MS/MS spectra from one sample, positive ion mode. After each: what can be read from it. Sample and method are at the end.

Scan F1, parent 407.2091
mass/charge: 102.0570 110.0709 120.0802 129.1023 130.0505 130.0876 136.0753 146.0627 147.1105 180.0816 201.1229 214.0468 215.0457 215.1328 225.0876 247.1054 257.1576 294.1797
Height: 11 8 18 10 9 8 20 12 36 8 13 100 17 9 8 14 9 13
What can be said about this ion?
By mass alone: 130.0876 C6H12NO2+, 130.0505 C5H8NO3+, 110.0709 C5H8N3+. Retention 194 s.

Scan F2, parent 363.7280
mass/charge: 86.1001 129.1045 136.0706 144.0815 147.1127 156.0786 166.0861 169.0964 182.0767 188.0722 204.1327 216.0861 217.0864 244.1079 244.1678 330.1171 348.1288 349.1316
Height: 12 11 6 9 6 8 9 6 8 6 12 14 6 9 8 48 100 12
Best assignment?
By mass alone: 147.1127 C6H15N2O2+, 144.0815 C10H10N+. Retention 181 s.

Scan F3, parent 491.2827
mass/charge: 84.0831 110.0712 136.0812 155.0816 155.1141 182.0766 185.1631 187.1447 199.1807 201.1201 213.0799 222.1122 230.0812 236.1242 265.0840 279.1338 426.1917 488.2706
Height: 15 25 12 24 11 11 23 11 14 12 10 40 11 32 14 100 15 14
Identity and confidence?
Unassigned. Retention 198 s.

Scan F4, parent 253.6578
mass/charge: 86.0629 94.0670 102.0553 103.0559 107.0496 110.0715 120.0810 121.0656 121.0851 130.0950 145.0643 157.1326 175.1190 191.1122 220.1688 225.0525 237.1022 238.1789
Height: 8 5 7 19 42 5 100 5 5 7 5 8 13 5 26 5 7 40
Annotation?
Unassigned. Retention 181 s.

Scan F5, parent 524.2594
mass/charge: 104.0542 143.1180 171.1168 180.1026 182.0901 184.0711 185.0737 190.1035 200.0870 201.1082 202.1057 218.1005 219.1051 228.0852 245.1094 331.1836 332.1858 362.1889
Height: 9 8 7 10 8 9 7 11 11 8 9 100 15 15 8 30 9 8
annotation: [C4H10NS+] - [C13H15+] [C10H14NO2+] - - - - - - [C7H17NNaO4+] - - - - - - -
What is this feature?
C25H43NNaO7S+; most likely C25H43NO7S as [M+Na]+. No structure assigned. A better scan would help confirm this. Confidence 0.72. Retention 233 s.

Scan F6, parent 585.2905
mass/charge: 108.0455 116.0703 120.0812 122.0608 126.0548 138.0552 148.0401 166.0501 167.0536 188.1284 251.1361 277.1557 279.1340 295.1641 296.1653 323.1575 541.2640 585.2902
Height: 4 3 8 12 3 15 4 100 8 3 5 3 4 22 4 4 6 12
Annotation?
By mass alone: 122.0608 C7H8NO+, 120.0812 C8H10N+. Retention 235 s.

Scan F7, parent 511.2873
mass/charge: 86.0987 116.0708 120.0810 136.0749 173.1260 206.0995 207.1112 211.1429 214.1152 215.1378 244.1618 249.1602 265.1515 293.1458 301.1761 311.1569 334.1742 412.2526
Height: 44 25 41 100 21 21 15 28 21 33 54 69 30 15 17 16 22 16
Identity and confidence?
By mass alone: 120.0810 C8H10N+, 116.0708 C5H10NO2+. Commonly read as 120.0810 (phenylalanine immonium), though other structures fit. Retention 208 s.

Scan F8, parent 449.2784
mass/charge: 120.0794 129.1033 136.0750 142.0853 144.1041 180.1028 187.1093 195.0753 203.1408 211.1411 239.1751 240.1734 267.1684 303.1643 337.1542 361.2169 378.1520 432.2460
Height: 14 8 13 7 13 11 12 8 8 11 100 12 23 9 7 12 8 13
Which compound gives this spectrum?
By mass alone: 129.1033 C6H13N2O+. Retention 212 s.

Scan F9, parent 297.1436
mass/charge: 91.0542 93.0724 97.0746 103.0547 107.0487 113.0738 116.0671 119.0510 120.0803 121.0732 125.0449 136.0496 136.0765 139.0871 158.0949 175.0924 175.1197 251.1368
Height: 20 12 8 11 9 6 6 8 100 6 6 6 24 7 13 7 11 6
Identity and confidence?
Formula candidates: C14H21N2O5+, score 0.87. If right, neutral C14H20N2O5, [M+H]+. Assuming C14H21N2O5+: assigned ions: 139.0871 C7H11N2O+, 136.0765 C8H10NO+, 125.0449 C3H9O5+, 120.0803 C8H10N+, 107.0487 C7H7O+, 103.0547 C8H7+, 91.0542 C7H7+. Retention 165 s.

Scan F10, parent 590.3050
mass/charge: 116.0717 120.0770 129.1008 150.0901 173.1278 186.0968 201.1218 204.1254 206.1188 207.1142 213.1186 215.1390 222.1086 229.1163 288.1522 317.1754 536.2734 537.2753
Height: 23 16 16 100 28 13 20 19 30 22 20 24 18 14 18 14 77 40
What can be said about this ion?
By mass alone: 116.0717 C5H10NO2+. Retention 198 s.

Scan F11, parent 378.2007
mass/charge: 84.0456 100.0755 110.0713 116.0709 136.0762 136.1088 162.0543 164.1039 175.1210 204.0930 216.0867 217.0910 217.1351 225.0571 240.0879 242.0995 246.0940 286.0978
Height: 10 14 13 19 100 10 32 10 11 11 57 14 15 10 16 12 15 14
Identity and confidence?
By mass alone: 116.0709 C5H10NO2+, 84.0456 C4H6NO+. Retention 169 s.

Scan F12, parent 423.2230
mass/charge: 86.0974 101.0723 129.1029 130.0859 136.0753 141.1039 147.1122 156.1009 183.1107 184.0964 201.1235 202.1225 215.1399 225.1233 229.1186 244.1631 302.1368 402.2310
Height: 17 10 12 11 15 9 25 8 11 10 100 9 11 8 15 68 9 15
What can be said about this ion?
By mass alone: 147.1122 C6H15N2O2+, 129.1029 C6H13N2O+, 101.0723 C4H9N2O+, 86.0974 C5H12N+. Commonly read as 86.0974 (leucine or isoleucine immonium), though other structures fit. Retention 178 s.

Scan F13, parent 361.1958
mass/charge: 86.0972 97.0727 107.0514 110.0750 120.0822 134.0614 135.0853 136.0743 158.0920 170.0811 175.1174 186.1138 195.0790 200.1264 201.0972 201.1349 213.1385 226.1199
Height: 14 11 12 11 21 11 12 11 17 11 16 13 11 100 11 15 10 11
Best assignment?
Ion formula probably C16H29N2O7+. A better scan would help confirm this. Retention 158 s.

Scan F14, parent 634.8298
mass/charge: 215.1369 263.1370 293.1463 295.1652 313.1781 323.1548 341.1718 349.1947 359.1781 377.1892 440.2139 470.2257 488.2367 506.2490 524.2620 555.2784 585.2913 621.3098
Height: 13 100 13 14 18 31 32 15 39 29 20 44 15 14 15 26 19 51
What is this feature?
Unknown. Retention 217 s.

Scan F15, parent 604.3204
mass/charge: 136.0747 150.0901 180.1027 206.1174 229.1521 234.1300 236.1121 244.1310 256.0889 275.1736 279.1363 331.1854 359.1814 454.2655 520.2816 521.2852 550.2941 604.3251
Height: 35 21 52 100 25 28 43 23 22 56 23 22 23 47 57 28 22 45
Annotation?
Neutral losses: 3 H2O to 550.2941. Retention 205 s.

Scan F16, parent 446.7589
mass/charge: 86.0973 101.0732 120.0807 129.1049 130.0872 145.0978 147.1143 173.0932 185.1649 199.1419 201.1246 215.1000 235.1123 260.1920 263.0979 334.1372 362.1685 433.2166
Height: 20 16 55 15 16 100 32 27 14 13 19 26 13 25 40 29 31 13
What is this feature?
By mass alone: 130.0872 C6H12NO2+, 120.0807 C8H10N+, 86.0973 C5H12N+. Commonly read as 120.0807 (phenylalanine immonium), 86.0973 (leucine or isoleucine immonium), though other structures fit. Retention 220 s.

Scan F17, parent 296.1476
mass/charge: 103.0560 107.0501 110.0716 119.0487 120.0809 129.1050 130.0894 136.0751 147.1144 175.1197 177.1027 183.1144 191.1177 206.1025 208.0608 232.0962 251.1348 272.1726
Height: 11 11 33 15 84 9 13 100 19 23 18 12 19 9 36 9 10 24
annotation: - [C7H7O+] - [C8H7O+] [C8H10N+] - - [C8H10NO+] - - - - - [C8H16NO5+ (C7H6 lost)] [C10H10NO4+ (C5H12O lost)] [C13H14NO3+ (C2H8O2 lost)] - -
Identity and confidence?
Ion formula probably C15H22NO5+. Confidence 0.57. Retention 166 s.

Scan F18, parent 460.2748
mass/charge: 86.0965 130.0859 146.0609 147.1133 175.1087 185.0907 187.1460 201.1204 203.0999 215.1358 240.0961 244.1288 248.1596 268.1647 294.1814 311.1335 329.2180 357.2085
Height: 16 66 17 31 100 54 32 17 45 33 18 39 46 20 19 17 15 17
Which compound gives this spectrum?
By mass alone: 86.0965 C5H12N+. Commonly read as 86.0965 (leucine or isoleucine immonium), though other structures fit. Retention 191 s.

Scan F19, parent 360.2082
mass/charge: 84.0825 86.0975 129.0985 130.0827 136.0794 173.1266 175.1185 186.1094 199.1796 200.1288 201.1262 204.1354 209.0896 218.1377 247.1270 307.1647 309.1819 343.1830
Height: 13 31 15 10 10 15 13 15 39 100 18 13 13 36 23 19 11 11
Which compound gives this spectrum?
Neutral losses: NH3 to 343.1830. By mass alone: 86.0975 C5H12N+. Commonly read as 86.0975 (leucine or isoleucine immonium), though other structures fit. Retention 162 s.

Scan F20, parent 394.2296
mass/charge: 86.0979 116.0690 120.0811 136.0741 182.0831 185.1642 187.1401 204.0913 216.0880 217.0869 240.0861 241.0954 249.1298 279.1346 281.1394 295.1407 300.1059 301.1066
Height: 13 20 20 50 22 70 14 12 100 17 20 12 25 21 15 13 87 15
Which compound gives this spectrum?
By mass alone: 120.0811 C8H10N+. Commonly read as 120.0811 (phenylalanine immonium), though other structures fit. Retention 187 s.

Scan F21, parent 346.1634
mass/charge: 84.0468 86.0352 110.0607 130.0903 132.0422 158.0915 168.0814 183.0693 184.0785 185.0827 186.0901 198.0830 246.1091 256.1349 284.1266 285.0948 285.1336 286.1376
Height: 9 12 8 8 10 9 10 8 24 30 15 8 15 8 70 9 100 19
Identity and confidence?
By mass alone: 110.0607 C6H8NO+. Retention 154 s.

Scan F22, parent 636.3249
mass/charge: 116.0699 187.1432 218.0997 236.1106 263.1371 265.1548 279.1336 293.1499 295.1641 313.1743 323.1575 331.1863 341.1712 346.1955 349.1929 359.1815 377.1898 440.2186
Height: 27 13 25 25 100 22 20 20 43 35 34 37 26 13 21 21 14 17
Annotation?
By mass alone: 116.0699 C5H10NO2+. Retention 224 s.

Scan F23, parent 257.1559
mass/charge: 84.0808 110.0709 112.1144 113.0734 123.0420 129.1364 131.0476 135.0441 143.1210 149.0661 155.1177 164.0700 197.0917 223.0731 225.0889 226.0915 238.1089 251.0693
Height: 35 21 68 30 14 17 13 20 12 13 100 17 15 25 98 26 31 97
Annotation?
Unassigned. Retention 163 s.

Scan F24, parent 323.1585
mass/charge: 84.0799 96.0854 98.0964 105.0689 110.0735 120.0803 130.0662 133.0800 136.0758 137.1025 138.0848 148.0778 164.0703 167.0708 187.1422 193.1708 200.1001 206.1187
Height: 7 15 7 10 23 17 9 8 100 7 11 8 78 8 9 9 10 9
annotation: [C5H10N+] - [C6H12N+] - - [C8H10N+] [C9H8N+] - [C8H10NO+] - - - [C9H10NO2+] [C9H11O3+] - [C12H21N2+] - [C12H16NO2+]
What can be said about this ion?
Ion formula probably C16H23N2O5+. Confidence 0.56. Retention 209 s.

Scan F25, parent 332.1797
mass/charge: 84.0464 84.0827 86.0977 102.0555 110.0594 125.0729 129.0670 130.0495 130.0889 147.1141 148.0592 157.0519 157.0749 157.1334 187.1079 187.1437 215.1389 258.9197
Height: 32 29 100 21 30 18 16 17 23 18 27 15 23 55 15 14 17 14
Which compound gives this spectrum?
By mass alone: 130.0495 C5H8NO3+, 102.0555 C4H8NO2+, 86.0977 C5H12N+. Commonly read as 86.0977 (leucine or isoleucine immonium), though other structures fit. Retention 73 s.

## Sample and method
Sample origin: Mus musculus
MS platform: maXis 4G
Study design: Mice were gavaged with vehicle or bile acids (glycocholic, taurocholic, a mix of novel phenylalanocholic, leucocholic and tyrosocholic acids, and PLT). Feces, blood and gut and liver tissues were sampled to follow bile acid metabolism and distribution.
Sample: treatment: glycocholic acid gavage; extract: methanol-water (7:3); material: feces
Study: Bile acids gavage experiment
Keywords: bile acids, mice
